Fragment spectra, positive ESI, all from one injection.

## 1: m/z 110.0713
{{56.050, 51} [C3H6N+ (loss of C2H2N2)] {61.040, 130} {68.050, 107} [C4H6N+ (loss of CH2N2)] {77.013, 53} {82.065, 46} {83.061, 469} [C4H7N2+ (loss of HCN)] {90.035, 67} {93.045, 386} [C5H5N2+ (loss of NH3)] {105.003, 62} {110.071, 1000} [C5H8N3+ precursor]}
-> Ion C5H8N3+, likely [M+H]+ of C5H7N3; structure open. Confidence 0.87. Observed at 15 s.
Chance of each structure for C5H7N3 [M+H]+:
  2-(1H-imidazol-5-yl)ethenamine, NC=Cc1cnc[nH]1 (0.06)
  3,4-diaminopyridine, N=c1cc[nH]cc1N (0.04)
  other (0.90)

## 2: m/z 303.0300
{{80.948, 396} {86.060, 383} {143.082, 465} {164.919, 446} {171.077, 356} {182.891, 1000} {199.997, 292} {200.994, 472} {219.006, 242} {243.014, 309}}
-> Small ions: 86.060 C4H8NO+. Observed at 15 s.

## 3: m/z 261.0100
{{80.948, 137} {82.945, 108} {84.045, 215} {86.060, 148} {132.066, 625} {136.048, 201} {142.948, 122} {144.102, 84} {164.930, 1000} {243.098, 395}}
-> Losses from the precursor: C6H12O6 to 80.948. Observed at 15 s.

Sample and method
Organism: Homo sapiens
Acquired on: Q Exactive
Study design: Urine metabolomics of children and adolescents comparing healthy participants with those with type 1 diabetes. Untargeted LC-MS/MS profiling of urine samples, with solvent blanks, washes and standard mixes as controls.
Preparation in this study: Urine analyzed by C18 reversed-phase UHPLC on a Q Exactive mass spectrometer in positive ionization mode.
This injection: clinical group: healthy; material: urine; method: C18 RP-UHPLC positive mode, Q Exactive
Project: SEED Grants - - Urine
